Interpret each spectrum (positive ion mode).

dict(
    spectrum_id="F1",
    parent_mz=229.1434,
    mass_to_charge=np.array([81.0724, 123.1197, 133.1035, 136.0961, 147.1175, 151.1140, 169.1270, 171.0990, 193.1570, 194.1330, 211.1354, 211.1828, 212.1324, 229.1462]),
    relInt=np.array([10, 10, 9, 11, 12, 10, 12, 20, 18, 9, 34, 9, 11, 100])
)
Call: Unassigned. RT 0.4 min.

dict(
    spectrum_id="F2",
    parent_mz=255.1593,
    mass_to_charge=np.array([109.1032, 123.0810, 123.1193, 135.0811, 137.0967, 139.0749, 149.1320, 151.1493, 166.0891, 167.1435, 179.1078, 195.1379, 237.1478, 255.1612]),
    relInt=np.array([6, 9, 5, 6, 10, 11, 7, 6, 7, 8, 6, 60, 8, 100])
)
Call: Losses from the precursor: C6H10O4 to 109.1032. Tentative formulas, best first: C14H23O4+, score 0.68. The first would be C14H22O4 as [M+H]+. Assuming C14H23O4+: assigned ions: 237.1478 C14H21O3+, 195.1379 C12H19O2+, 167.1435 C11H19O+, 149.1320 C11H17+, 139.0749 C8H11O2+, 137.0967 C9H13O+, 135.0811 C9H11O+, 123.0810 C8H11O+. RT 0.4 min.

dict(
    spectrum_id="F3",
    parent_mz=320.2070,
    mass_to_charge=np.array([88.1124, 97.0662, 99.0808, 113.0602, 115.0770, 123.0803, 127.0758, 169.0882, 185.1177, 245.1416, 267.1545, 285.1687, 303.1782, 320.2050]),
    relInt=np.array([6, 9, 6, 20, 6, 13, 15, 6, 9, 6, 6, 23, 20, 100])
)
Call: By mass alone: 127.0758 C7H11O2+, 113.0602 C6H9O2+, 99.0808 C6H11O+, 88.1124 C5H14N+. RT 0.4 min.

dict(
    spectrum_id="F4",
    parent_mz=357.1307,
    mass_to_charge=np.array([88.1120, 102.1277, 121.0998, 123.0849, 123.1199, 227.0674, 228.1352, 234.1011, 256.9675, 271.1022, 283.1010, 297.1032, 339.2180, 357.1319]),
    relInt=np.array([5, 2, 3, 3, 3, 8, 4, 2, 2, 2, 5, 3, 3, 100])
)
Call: By mass alone: 102.1277 C6H16N+, 88.1120 C5H14N+. RT 0.5 min.

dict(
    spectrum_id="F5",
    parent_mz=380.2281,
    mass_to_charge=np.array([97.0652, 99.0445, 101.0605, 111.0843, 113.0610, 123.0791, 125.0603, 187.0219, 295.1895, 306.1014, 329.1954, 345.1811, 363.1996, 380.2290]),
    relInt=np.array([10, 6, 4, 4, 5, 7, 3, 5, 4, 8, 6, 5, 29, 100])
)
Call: By mass alone: 125.0603 C7H9O2+, 101.0605 C5H9O2+, 99.0445 C5H7O2+, 97.0652 C6H9O+. Tentative formulas, best first: C17H34NO8+, score 0.25. RT 0.5 min.

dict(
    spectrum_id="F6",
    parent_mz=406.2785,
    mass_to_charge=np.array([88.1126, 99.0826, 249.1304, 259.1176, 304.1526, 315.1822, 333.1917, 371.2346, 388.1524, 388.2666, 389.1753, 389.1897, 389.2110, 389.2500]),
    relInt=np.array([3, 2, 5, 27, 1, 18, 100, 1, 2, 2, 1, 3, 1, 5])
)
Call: Tentative formulas, best first: C20H40NO7+, score 0.63. RT 0.5 min.

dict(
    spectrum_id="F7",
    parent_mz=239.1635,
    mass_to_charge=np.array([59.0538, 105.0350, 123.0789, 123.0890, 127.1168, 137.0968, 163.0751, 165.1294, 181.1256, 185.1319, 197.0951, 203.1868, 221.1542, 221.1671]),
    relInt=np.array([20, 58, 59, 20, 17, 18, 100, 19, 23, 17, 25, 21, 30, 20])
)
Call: Losses from the precursor: H2O to 221.1542, HCl to 203.1868, 3 H2O to 185.1319. By mass alone: 137.0968 C9H13O+. RT 0.5 min.

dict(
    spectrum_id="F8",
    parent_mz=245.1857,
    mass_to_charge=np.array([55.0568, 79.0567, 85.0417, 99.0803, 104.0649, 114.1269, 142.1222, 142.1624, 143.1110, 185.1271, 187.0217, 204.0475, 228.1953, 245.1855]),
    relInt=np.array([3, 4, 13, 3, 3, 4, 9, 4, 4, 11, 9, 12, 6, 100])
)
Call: By mass alone: 114.1269 C7H16N+. RT 0.5 min.

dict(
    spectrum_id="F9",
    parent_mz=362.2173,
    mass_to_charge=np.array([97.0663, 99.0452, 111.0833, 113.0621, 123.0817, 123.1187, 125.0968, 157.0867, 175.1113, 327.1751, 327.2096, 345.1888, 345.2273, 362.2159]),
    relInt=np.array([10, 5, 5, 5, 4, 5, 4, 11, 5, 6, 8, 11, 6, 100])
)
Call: By mass alone: 157.0867 C8H13O3+, 125.0968 C8H13O+. RT 0.5 min.

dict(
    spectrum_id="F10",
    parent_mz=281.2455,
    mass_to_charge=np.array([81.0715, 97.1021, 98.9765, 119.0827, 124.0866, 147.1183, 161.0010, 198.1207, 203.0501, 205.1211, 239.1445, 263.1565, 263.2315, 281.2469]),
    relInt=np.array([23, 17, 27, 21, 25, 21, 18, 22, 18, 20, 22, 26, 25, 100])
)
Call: Best ion formula, uncertain: C18H33O2+. RT 0.6 min.

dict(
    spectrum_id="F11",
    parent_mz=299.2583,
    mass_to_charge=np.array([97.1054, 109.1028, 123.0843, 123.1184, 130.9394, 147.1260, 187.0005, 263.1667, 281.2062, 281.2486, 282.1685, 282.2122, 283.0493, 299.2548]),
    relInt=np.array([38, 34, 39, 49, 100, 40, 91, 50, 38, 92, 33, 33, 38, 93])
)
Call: Losses from the precursor: H2O to 281.2486. RT 0.6 min.

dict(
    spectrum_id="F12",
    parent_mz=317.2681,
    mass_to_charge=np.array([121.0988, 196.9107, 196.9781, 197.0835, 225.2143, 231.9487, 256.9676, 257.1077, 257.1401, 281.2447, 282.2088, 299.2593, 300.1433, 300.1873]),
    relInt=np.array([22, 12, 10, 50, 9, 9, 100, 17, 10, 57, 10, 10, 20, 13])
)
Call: Best ion formula, uncertain: C18H37O4+. This ion alone may not settle the call. RT 0.6 min.

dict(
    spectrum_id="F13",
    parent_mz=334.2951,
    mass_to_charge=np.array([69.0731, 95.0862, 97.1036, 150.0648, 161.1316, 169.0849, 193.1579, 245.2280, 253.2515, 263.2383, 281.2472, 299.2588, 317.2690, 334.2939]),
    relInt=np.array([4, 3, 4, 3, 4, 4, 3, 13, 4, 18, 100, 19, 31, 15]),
    ion=["", "", "", "", "", "", "", "", "", "C18H31O+ loss of H9NO3", "C18H33O2+ loss of 2 H2O + NH3", "C18H35O3+ loss of H2O + NH3", "C18H37O4+ loss of NH3", "C18H40NO4+ (precursor)"]
)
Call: [M+NH4]+ of C18H36O4; probably 9,10-Dihydroxystearic acid, CCCCCCCCC(O)C(O)CCCCCCCC(=O)O or a near isomer. Class: Fatty Acyls. (p = 0.72). RT 0.6 min.
Ranked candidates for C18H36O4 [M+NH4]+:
9,10-Dihydroxystearic acid, CCCCCCCCC(O)C(O)CCCCCCCC(=O)O: 0.72
9,18-dihydroxyoctadecanoic acid, O=C(O)CCCCCCCC(O)CCCCCCCCCO: 0.04
6,7-dihydroxyoctadecanoic acid, CCCCCCCCCCCC(O)C(O)CCCCC(=O)O: 0.03
10,11-dihydroxy stearic acid, CCCCCCCC(O)C(O)CCCCCCCCC(=O)O: 0.03
not listed: 0.18

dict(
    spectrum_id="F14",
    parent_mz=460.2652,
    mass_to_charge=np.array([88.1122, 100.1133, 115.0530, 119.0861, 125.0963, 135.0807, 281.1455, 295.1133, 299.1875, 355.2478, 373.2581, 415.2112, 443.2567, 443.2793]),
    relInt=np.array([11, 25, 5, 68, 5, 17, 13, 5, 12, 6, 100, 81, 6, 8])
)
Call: Losses from the precursor: C2H7N to 415.2112. By mass alone: 135.0807 C9H11O+, 125.0963 C8H13O+, 119.0861 C9H11+, 88.1122 C5H14N+. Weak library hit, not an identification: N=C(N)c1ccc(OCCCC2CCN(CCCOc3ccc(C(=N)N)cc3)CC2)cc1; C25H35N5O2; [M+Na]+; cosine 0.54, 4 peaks. RT 0.6 min.

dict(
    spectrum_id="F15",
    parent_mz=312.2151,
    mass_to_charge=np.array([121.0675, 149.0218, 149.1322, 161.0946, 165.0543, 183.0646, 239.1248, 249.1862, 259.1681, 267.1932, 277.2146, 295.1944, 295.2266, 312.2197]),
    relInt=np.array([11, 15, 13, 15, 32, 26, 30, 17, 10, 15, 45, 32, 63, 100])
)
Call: By mass alone: 149.1322 C11H17+. RT 0.7 min.

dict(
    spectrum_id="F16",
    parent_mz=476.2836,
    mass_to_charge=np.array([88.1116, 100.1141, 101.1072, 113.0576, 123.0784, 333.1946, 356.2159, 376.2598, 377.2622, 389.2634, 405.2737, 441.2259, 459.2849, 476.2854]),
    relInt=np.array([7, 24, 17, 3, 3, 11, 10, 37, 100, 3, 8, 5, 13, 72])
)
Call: By mass alone: 101.1072 C5H13N2+, 88.1116 C5H14N+. RT 0.7 min.

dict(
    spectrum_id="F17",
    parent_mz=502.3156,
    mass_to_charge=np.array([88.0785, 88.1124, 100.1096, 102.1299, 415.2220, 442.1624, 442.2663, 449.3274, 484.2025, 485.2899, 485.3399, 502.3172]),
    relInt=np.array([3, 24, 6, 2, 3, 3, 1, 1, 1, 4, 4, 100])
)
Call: Losses from the precursor: NH3 to 485.2899. By mass alone: 88.1124 C5H14N+. Tentative formulas, best first: C29H44NO6+, score 0.16. RT 0.7 min.

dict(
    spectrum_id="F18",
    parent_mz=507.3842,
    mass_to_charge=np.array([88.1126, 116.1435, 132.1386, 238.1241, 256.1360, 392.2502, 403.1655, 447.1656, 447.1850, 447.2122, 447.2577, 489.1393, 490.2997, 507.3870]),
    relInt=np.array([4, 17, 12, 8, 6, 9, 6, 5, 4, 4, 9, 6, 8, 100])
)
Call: By mass alone: 132.1386 C7H18NO+, 116.1435 C7H18N+, 88.1126 C5H14N+. RT 0.7 min.

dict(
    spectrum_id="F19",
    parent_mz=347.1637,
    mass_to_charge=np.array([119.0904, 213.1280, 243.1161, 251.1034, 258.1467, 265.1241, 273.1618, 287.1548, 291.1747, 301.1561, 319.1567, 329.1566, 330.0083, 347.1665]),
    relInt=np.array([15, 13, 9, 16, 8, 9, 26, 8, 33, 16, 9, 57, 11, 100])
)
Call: Best ion formula, uncertain: C23H23O3+. A better scan would help confirm this. RT 0.7 min.

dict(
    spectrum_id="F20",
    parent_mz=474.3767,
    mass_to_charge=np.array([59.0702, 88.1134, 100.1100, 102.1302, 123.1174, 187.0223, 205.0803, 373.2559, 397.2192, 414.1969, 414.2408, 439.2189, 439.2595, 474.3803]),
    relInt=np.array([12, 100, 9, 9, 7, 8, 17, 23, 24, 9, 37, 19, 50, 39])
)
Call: By mass alone: 123.1174 C9H15+. RT 0.8 min.

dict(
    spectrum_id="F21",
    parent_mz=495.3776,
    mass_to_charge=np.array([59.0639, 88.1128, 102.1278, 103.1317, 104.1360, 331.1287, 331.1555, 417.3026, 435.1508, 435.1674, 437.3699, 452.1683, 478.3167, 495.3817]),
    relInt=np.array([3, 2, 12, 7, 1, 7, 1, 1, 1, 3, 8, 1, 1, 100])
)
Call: By mass alone: 102.1278 C6H16N+, 88.1128 C5H14N+. RT 0.8 min.

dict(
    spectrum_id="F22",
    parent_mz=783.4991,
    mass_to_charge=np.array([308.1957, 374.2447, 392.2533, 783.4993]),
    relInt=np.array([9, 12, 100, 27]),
    ion=["C16H26N3O3+", "C21H32N3O3+", "C21H34N3O4+", "C42H67N6O8+ (precursor)"]
)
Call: Likely formula C21H33N3O4 ([2M+H]+, ion C42H67N6O8+). This ion alone may not settle the call. (p = 0.81). RT 0.8 min.

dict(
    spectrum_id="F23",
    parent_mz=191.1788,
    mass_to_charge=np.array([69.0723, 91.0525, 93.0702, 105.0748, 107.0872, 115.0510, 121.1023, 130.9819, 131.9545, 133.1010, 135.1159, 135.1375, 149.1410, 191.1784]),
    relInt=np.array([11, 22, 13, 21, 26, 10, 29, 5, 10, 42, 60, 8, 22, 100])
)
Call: Composition C14H23+; not identified further. A better scan would help confirm this. RT 0.8 min.

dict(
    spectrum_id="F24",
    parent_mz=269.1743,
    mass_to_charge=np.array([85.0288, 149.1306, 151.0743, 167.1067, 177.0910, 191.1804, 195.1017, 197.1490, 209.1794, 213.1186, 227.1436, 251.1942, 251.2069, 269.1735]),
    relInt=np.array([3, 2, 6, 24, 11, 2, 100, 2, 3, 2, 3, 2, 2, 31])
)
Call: Tentative formulas, best first: C15H25O4+, score 0.57. The first would be C15H24O4 as [M+H]+. Assuming C15H25O4+: peaks explained: 195.1017 C11H15O3+, 167.1067 C10H15O2+. RT 0.8 min.

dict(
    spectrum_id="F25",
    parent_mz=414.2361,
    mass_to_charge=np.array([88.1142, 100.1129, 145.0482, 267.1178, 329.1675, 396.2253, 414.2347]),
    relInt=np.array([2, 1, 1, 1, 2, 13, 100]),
    ion=["", "C6H14N+", "", "", "", "C21H31N3NaO3+ loss of H2O", "C21H33N3NaO4+ (precursor)"]
)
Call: Likely formula C21H33N3O4 ([M+Na]+, ion C21H33N3NaO4+). This ion alone may not settle the call. (p = 0.78). RT 0.8 min.

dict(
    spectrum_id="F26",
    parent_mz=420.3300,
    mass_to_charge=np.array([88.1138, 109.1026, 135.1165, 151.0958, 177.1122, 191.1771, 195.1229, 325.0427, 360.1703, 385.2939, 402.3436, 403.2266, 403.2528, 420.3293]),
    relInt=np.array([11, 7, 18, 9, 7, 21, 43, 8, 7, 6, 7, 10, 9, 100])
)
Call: Losses from the precursor: H2O + NH3 to 385.2939. By mass alone: 135.1165 C10H15+. RT 0.8 min.

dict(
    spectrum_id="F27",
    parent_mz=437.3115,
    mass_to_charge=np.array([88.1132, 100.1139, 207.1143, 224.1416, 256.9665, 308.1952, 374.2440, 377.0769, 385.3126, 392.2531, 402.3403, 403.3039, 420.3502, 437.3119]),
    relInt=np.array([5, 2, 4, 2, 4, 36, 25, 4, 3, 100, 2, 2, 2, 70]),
    ion=["", "", "", "", "", "C16H26N3O3+", "C21H32N3O3+ loss of C2H9NO", "", "", "C21H34N3O4+ loss of C2H7N", "", "", "", "C23H41N4O4+ (precursor)"]
)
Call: Best ion formula, uncertain: C23H41N4O4+. (p = 0.54). RT 0.8 min.

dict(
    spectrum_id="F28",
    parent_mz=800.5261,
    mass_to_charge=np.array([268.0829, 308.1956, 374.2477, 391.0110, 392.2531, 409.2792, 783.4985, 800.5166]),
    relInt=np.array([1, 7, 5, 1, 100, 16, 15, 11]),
    ion=["", "", "C26H32NO+", "", "", "", "C42H67N6O8+ loss of NH3", ""]
)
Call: Likely formula C21H33N3O4 ([2M+NH4]+, ion C42H70N7O8+). This ion alone may not settle the call. (p = 0.78). RT 0.8 min.

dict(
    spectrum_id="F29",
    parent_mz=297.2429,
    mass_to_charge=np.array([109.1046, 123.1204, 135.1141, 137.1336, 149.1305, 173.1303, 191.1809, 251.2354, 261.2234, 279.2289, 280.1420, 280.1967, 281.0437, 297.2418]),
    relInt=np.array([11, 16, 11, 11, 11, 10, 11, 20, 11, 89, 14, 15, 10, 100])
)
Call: Composition C18H33O3+; not identified further. A better scan would help confirm this. RT 0.8 min.

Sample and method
Species: Mus musculus
Study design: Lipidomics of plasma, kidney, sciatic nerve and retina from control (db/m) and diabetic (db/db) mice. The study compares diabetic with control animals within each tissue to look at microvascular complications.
Sample metadata: health: diabetic; genotype: db/db; material: kidney; enos background: +/+
Title: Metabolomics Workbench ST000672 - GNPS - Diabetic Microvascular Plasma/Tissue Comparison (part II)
